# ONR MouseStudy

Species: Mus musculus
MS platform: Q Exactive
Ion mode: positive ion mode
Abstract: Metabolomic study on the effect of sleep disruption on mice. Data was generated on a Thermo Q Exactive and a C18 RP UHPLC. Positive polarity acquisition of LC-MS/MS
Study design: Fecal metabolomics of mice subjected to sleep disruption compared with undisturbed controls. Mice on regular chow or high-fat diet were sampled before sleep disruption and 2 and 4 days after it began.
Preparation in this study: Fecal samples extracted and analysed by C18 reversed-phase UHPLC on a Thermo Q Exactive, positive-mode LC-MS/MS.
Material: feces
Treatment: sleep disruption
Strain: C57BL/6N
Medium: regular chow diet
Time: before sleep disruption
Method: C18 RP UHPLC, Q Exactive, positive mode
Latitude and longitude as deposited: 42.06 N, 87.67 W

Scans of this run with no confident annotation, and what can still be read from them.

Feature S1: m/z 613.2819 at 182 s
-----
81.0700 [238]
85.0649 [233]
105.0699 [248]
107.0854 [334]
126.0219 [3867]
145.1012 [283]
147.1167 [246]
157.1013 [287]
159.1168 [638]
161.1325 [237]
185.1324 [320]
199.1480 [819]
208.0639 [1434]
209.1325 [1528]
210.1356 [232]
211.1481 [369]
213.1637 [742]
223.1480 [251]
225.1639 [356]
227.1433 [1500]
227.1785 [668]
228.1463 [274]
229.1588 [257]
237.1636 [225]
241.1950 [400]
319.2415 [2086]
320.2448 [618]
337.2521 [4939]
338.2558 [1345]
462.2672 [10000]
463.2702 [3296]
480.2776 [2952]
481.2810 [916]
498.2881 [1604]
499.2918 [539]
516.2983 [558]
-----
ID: Tentatively 3-Sulfocholyltaurine, CC(CCC(=O)NCCS(=O)(=O)O)C1CCC2C3C(O)CC4CC(OS(=O)(=O)O)CCC4(C)C3CC(O)C12C or a related isomer (C26H45NO10S2, [M+NH4]+). Likely class: Steroids and steroid derivatives. Confidence 0.52.
Fragment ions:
- 516.2983 = C26H46NO7S+ (loss of H3NO3S)
- 498.2881 = C23H48NO6S2+
- 480.2776 = C22H42NO10+
- 462.2672 = C22H40NO9+
- 241.1950 = C18H25+
- 227.1785 = C17H23+
- 227.1433 = C16H19O+
- 213.1637 = C16H21+
- 208.0639 = C7H14NO4S+
- 199.1480 = C15H19+
- 159.1168 = C12H15+
- 126.0219 = C2H8NO3S+
Candidates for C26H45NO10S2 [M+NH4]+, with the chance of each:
- 3-Sulfocholyltaurine, CC(CCC(=O)NCCS(=O)(=O)O)C1CCC2C3C(O)CC4CC(OS(=O)(=O)O)CCC4(C)C3CC(O)C12C, p=28%
- CC(CCC(=O)NCCS(=O)(=O)O)C1CCC2C3C(OS(=O)(=O)O)CC4CC(O)CCC4(C)C3CC(O)C12C, p=14%
- CC(CCC(=O)NCCS(=O)(=O)O)C1CCC2C3C(O)CC4CC(O)CCC4(C)C3CC(OS(=O)(=O)O)C12C (in silico), p=3%
- other, p=55%

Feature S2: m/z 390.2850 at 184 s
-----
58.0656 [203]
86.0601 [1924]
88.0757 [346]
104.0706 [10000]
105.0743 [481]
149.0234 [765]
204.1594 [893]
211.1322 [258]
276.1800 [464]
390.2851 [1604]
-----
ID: Best ion formula, uncertain: C20H40NO6+. This scan alone may not settle the call. Confidence 0.72.
Fragment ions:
- 390.2851 = C20H40NO6+ precursor
- 276.1800 = C13H26NO5+
- 204.1594 = C10H22NO3+
- 149.0234 = C8H5O3+
- 104.0706 = C4H10NO2+
- 86.0601 = C4H8NO+

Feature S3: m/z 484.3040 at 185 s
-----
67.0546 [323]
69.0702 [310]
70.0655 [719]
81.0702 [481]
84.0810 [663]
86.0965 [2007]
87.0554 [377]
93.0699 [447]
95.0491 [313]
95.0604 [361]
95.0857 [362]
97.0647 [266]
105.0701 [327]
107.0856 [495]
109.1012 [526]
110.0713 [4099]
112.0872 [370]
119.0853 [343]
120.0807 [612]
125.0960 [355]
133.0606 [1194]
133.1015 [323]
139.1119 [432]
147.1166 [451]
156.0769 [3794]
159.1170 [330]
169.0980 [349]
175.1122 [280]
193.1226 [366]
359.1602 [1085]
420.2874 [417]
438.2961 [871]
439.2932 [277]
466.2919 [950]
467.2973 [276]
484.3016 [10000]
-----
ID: C24H42N3O7+; most likely C24H41N3O7 as [M+H]+. No structure assigned. This scan alone may not settle the call. Confidence 0.72.
Fragment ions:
- 484.3016 = C24H42N3O7+ precursor
- 466.2919 = C24H40N3O6+ (loss of H2O)
- 438.2961 = C23H40N3O5+ (loss of CH2O2)
- 420.2874 = C23H38N3O4+ (loss of CH2O2 + H2O)
- 193.1226 = C12H17O2+
- 175.1122 = C12H15O+
- 169.0980 = C8H13N2O2+
- 159.1170 = C12H15+
- 156.0769 = C6H10N3O2+
- 147.1166 = C11H15+
- 139.1119 = C9H15O+
- 133.1015 = C10H13+
- 133.0606 = C4H9N2O3+
- 125.0960 = C8H13O+
- 120.0807 = C8H10N+
- 119.0853 = C9H11+
- 112.0872 = C5H10N3+
- 110.0713 = C5H8N3+
- 109.1012 = C8H13+
- 107.0856 = C8H11+
- 105.0701 = C8H9+
- 97.0647 = C6H9O+
- 95.0857 = C7H11+
- 95.0604 = C5H7N2+
- 95.0491 = C6H7O+
- 93.0699 = C7H9+
- 87.0554 = C3H7N2O+
- 86.0965 = C5H12N+
- 84.0810 = C5H10N+
- 81.0702 = C6H9+
- 70.0655 = C4H8N+
- 69.0702 = C5H9+
- 67.0546 = C5H7+

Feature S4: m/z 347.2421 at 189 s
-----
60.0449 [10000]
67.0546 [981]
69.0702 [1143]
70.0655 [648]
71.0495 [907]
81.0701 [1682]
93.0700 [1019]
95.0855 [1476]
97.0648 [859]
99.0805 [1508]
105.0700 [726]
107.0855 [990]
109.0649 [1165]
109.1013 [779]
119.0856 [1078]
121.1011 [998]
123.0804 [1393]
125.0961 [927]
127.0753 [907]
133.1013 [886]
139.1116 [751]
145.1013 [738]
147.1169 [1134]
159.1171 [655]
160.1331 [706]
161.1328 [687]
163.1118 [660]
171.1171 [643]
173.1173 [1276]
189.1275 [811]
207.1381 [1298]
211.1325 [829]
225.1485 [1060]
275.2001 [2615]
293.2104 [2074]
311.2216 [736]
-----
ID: Best ion formula, uncertain: C18H35O6+. Confidence 0.76.
Fragment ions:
- 311.2216 = C18H31O4+ (loss of 2 H2O)
- 293.2104 = C18H29O3+ (loss of 3 H2O)
- 275.2001 = C18H27O2+ (loss of H8O4)
- 189.1275 = C13H17O+
- 173.1173 = C9H17O3+
- 171.1171 = C13H15+
- 163.1118 = C11H15O+
- 161.1328 = C12H17+
- 159.1171 = C12H15+
- 147.1169 = C11H15+
- 145.1013 = C11H13+
- 139.1116 = C9H15O+
- 133.1013 = C10H13+
- 127.0753 = C7H11O2+
- 125.0961 = C8H13O+
- 123.0804 = C8H11O+
- 119.0856 = C9H11+
- 109.1013 = C8H13+
- 109.0649 = C7H9O+
- 107.0855 = C8H11+
- 105.0700 = C8H9+
- 99.0805 = C6H11O+
- 97.0648 = C6H9O+
- 95.0855 = C7H11+
- 93.0700 = C7H9+
- 81.0701 = C6H9+
- 71.0495 = C4H7O+
- 69.0702 = C5H9+
- 67.0546 = C5H7+

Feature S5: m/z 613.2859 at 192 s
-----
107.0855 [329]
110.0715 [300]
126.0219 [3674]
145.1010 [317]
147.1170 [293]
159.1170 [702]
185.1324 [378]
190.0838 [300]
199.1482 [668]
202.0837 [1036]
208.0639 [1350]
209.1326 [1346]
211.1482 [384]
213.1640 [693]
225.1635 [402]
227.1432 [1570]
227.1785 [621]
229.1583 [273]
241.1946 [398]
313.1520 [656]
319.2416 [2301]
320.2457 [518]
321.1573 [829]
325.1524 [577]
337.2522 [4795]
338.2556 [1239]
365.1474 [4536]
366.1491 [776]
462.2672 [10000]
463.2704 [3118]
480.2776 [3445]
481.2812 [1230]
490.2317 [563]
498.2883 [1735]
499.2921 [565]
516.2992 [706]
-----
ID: C26H49N2O10S2+; most likely C26H45NO10S2 as [M+NH4]+. No structure assigned. This scan alone may not settle the call. Confidence 0.71.
Fragment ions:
- 516.2992 = C26H46NO7S+ (loss of H3NO3S)
- 498.2883 = C23H48NO6S2+
- 490.2317 = C23H40NO6S2+
- 480.2776 = C22H42NO10+
- 462.2672 = C22H40NO9+
- 365.1474 = C16H29O5S2+
- 227.1785 = C17H23+
- 227.1432 = C16H19O+
- 225.1635 = C17H21+
- 213.1640 = C16H21+
- 208.0639 = C7H14NO4S+
- 199.1482 = C15H19+
- 159.1170 = C12H15+
- 126.0219 = C2H8NO3S+
Candidates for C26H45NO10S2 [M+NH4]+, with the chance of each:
- 3-Sulfocholyltaurine, CC(CCC(=O)NCCS(=O)(=O)O)C1CCC2C3C(O)CC4CC(OS(=O)(=O)O)CCC4(C)C3CC(O)C12C, p=20%
- CC(CCC(=O)NCCS(=O)(=O)O)C1CCC2C3C(OS(=O)(=O)O)CC4CC(O)CCC4(C)C3CC(O)C12C, p=10%
- other, p=70%

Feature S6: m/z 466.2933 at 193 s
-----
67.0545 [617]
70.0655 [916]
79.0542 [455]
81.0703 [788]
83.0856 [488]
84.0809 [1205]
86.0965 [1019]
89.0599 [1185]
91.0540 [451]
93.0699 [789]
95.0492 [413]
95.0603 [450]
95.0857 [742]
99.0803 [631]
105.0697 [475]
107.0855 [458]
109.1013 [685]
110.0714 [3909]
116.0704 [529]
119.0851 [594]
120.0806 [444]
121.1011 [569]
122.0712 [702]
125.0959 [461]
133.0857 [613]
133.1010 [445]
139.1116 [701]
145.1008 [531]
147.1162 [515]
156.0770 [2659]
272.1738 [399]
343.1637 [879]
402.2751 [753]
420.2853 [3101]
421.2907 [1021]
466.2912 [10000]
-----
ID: Best ion formula, uncertain: C24H40N3O6+. Confidence 0.64.
Fragment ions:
- 466.2912 = C24H40N3O6+ precursor
- 420.2853 = C23H38N3O4+ (loss of CH2O2)
- 402.2751 = C23H36N3O3+ (loss of CH2O2 + H2O)
- 156.0770 = C6H10N3O2+
- 147.1162 = C11H15+
- 145.1008 = C11H13+
- 139.1116 = C9H15O+
- 133.1010 = C10H13+
- 125.0959 = C8H13O+
- 122.0712 = C6H8N3+
- 120.0806 = C8H10N+
- 119.0851 = C9H11+
- 116.0704 = C5H10NO2+
- 110.0714 = C5H8N3+
- 109.1013 = C8H13+
- 107.0855 = C8H11+
- 105.0697 = C8H9+
- 99.0803 = C6H11O+
- 95.0857 = C7H11+
- 95.0603 = C5H7N2+
- 95.0492 = C6H7O+
- 93.0699 = C7H9+
- 91.0540 = C7H7+
- 86.0965 = C5H12N+
- 84.0809 = C5H10N+
- 83.0856 = C6H11+
- 81.0703 = C6H9+
- 79.0542 = C6H7+
- 70.0655 = C4H8N+
- 67.0545 = C5H7+

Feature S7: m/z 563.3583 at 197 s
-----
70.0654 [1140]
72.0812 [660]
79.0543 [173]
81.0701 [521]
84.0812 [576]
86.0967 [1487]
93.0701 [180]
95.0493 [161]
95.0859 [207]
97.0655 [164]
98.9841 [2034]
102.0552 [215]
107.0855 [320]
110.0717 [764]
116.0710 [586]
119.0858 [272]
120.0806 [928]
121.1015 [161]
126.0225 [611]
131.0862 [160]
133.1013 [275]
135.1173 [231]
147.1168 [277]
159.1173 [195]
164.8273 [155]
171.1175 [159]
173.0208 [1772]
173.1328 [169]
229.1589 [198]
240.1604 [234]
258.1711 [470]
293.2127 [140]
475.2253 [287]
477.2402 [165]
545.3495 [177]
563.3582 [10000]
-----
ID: Small ions: 173.1328 C13H17+, 171.1175 C13H15+, 159.1173 C12H15+, 147.1168 C11H15+, 135.1173 C10H15+, 133.1013 C10H13+, 131.0862 C10H11+, 120.0806 C8H10N+, 119.0858 C9H11+, 116.0710 C5H10NO2+, 107.0855 C8H11+, 102.0552 C4H8NO2+, 97.0655 C6H9O+, 95.0859 C7H11+, 93.0701 C7H9+, 86.0967 C5H12N+, 84.0812 C5H10N+, 81.0701 C6H9+, 79.0543 C6H7+, 72.0812 C4H10N+, 70.0654 C4H8N+. Commonly read as 120.0806 (phenylalanine immonium), 86.0967 (leucine or isoleucine immonium), 84.0812 (lysine or pipecolate immonium), though other structures fit.

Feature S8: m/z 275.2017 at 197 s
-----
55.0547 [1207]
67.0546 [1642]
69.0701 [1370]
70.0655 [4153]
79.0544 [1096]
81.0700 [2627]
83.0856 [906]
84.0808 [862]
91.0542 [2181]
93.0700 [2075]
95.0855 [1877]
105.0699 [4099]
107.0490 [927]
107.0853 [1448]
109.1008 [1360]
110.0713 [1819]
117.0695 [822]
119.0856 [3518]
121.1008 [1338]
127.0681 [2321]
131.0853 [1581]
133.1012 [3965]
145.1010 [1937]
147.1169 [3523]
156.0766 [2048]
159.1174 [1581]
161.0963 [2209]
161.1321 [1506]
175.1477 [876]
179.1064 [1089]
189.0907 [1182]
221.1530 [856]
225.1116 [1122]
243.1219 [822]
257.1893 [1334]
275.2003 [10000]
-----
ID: Small ions: 161.1321 C12H17+, 159.1174 C12H15+, 147.1169 C11H15+, 145.1010 C11H13+, 133.1012 C10H13+, 131.0853 C10H11+, 119.0856 C9H11+, 117.0695 C9H9+, 109.1008 C8H13+, 107.0853 C8H11+, 105.0699 C8H9+, 95.0855 C7H11+, 93.0700 C7H9+, 91.0542 C7H7+, 84.0808 C5H10N+, 83.0856 C6H11+, 81.0700 C6H9+, 79.0544 C6H7+, 70.0655 C4H8N+, 69.0701 C5H9+, 67.0546 C5H7+, 55.0547 C4H7+. Commonly read as 91.0542 (benzyl or tropylium), 84.0808 (lysine or pipecolate immonium), 70.0655 (proline immonium), though other structures fit.

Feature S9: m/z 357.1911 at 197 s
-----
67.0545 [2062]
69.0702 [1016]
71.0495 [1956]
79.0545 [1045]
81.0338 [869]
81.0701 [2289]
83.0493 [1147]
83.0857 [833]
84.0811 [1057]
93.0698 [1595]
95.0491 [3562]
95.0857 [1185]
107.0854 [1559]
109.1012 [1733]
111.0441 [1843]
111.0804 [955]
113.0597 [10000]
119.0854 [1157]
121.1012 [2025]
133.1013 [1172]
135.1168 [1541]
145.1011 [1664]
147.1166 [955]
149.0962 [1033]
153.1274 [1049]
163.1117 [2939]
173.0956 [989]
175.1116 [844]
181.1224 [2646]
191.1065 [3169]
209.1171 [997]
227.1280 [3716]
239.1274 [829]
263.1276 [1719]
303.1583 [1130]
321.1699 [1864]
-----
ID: Neutral losses: 2 H2O to 321.1699, 3 H2O to 303.1583. Small ions: 147.1166 C11H15+, 145.1011 C11H13+, 135.1168 C10H15+, 133.1013 C10H13+, 119.0854 C9H11+, 109.1012 C8H13+, 107.0854 C8H11+, 95.0857 C7H11+, 93.0698 C7H9+, 84.0811 C5H10N+, 83.0857 C6H11+, 81.0701 C6H9+, 79.0545 C6H7+, 69.0702 C5H9+, 67.0545 C5H7+. Tentative formulas, best first: C19H25N4O3+, score 0.23.

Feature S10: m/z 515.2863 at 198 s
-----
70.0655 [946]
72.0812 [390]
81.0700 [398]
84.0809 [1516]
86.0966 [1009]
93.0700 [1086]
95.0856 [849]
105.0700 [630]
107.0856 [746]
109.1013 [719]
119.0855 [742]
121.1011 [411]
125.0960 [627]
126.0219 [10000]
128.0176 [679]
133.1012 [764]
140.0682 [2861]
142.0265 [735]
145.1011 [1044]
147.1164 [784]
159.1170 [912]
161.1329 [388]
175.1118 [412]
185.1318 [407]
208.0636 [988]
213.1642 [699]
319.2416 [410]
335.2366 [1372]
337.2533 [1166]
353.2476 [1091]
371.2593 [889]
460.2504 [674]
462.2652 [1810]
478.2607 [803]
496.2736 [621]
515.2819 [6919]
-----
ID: Best ion formula, uncertain: C26H44NO7S+. The selected precursor is its M+1 isotope peak. Confidence 0.77.

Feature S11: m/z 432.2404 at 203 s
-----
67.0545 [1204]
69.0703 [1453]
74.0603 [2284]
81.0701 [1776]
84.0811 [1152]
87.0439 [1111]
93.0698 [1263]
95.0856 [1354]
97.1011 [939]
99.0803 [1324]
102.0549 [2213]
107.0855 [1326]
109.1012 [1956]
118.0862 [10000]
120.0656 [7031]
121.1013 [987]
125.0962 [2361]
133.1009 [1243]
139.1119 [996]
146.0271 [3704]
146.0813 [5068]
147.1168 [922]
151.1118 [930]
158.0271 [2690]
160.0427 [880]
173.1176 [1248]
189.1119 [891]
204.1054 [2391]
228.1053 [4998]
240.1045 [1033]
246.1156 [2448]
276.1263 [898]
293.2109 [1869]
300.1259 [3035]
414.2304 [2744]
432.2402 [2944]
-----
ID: Best ion formula, uncertain: C21H38NO6S+. This scan alone may not settle the call. Confidence 0.71.
Fragment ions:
- 432.2402 = C21H38NO6S+ precursor
- 414.2304 = C21H36NO5S+ (loss of H2O)
- 300.1259 = C14H22NO4S+
- 293.2109 = C18H29O3+
- 276.1263 = C12H22NO4S+
- 246.1156 = C11H20NO3S+
- 240.1045 = C12H18NO2S+
- 228.1053 = C11H18NO2S+
- 204.1054 = C9H18NO2S+
- 189.1119 = C9H17O4+
- 173.1176 = C9H17O3+
- 160.0427 = C6H10NO2S+
- 158.0271 = C6H8NO2S+
- 151.1118 = C10H15O+
- 147.1168 = C11H15+
- 146.0813 = C6H12NO3+
- 146.0271 = C5H8NO2S+
- 139.1119 = C9H15O+
- 133.1009 = C10H13+
- 125.0962 = C8H13O+
- 120.0656 = C4H10NO3+
- 118.0862 = C5H12NO2+
- 109.1012 = C8H13+
- 107.0855 = C8H11+
- 102.0549 = C4H8NO2+
- 99.0803 = C6H11O+
- 97.1011 = C7H13+
- 95.0856 = C7H11+
- 93.0698 = C7H9+
- 87.0439 = C4H7O2+
- 84.0811 = C5H10N+
- 81.0701 = C6H9+
- 74.0603 = C3H8NO+
- 69.0703 = C5H9+
- 67.0545 = C5H7+

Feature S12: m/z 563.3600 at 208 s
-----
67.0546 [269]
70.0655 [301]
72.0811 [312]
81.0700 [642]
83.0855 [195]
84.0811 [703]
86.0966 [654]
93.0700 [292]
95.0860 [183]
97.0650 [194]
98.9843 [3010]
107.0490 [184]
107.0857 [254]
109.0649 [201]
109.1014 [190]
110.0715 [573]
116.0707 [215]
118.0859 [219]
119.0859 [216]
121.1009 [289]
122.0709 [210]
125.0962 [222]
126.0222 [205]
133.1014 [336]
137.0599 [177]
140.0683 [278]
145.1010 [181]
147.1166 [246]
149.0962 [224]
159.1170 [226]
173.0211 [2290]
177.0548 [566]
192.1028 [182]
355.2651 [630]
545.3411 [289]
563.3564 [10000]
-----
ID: Small ions: 159.1170 C12H15+, 147.1166 C11H15+, 145.1010 C11H13+, 133.1014 C10H13+, 119.0859 C9H11+, 118.0859 C5H12NO2+, 116.0707 C5H10NO2+, 109.1014 C8H13+, 107.0857 C8H11+, 95.0860 C7H11+, 93.0700 C7H9+, 86.0966 C5H12N+, 84.0811 C5H10N+, 83.0855 C6H11+, 81.0700 C6H9+, 72.0811 C4H10N+, 70.0655 C4H8N+, 67.0546 C5H7+. Commonly read as 86.0966 (leucine or isoleucine immonium), 84.0811 (lysine or pipecolate immonium), though other structures fit.

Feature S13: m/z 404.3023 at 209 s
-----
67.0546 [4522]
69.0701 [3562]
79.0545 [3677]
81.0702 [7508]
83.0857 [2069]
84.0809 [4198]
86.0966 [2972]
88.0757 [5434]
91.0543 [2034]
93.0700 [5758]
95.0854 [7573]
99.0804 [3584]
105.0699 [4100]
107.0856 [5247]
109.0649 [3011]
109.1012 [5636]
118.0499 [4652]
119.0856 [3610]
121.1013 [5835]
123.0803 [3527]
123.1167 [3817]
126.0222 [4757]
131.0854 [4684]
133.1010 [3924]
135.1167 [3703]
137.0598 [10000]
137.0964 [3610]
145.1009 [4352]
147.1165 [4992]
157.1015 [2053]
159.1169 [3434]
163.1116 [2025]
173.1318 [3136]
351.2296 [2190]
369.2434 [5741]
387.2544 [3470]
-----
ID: Best ion formula, uncertain: C21H42NO6+. Confidence 0.76.
Fragment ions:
- 173.1318 = C13H17+
- 163.1116 = C11H15O+
- 159.1169 = C12H15+
- 157.1015 = C12H13+
- 147.1165 = C11H15+
- 145.1009 = C11H13+
- 137.0964 = C9H13O+
- 137.0598 = C8H9O2+
- 135.1167 = C10H15+
- 133.1010 = C10H13+
- 131.0854 = C10H11+
- 123.1167 = C9H15+
- 123.0803 = C8H11O+
- 119.0856 = C9H11+
- 109.1012 = C8H13+
- 109.0649 = C7H9O+
- 107.0856 = C8H11+
- 105.0699 = C8H9+
- 99.0804 = C6H11O+
- 95.0854 = C7H11+
- 93.0700 = C7H9+
- 91.0543 = C7H7+
- 83.0857 = C6H11+
- 81.0702 = C6H9+
- 79.0545 = C6H7+
- 69.0701 = C5H9+
- 67.0546 = C5H7+

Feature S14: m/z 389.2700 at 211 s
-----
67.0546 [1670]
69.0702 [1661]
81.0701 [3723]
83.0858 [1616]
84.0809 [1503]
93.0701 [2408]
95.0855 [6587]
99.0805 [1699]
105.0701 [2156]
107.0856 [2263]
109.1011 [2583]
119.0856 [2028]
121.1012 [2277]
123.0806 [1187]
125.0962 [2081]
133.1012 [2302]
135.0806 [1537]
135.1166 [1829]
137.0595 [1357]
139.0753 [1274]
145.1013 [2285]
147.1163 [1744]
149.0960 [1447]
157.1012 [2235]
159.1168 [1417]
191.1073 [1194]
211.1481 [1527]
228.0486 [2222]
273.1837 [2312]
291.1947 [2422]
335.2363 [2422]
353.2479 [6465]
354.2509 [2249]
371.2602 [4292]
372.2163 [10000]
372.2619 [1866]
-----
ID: Neutral losses: H2O to 371.2602, 2 H2O to 353.2479. Small ions: 159.1168 C12H15+, 157.1012 C12H13+, 147.1163 C11H15+, 145.1013 C11H13+, 135.1166 C10H15+, 133.1012 C10H13+, 119.0856 C9H11+, 109.1011 C8H13+, 107.0856 C8H11+, 105.0701 C8H9+, 95.0855 C7H11+, 93.0701 C7H9+, 84.0809 C5H10N+, 83.0858 C6H11+, 81.0701 C6H9+, 69.0702 C5H9+, 67.0546 C5H7+. Commonly read as 84.0809 (lysine or pipecolate immonium), though other structures fit.

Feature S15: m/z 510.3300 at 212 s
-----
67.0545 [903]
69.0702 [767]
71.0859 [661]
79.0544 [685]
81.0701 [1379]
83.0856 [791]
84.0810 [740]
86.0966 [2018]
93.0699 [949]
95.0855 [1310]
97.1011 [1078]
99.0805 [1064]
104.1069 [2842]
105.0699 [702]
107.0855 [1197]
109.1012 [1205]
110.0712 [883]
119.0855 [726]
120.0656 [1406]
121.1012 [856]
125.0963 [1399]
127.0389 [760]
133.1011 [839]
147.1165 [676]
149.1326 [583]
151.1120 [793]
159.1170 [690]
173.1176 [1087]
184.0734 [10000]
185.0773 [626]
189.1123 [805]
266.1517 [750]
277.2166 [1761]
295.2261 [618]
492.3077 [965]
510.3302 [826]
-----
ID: Small ions: 159.1170 C12H15+, 149.1326 C11H17+, 147.1165 C11H15+, 133.1011 C10H13+, 120.0656 C4H10NO3+, 119.0855 C9H11+, 109.1012 C8H13+, 107.0855 C8H11+, 105.0699 C8H9+, 104.1069 C5H14NO+, 97.1011 C7H13+, 95.0855 C7H11+, 93.0699 C7H9+, 86.0966 C5H12N+, 84.0810 C5H10N+, 83.0856 C6H11+, 81.0701 C6H9+, 79.0544 C6H7+, 71.0859 C5H11+, 69.0702 C5H9+, 67.0545 C5H7+. Commonly read as 104.1069 (choline), though other structures fit.
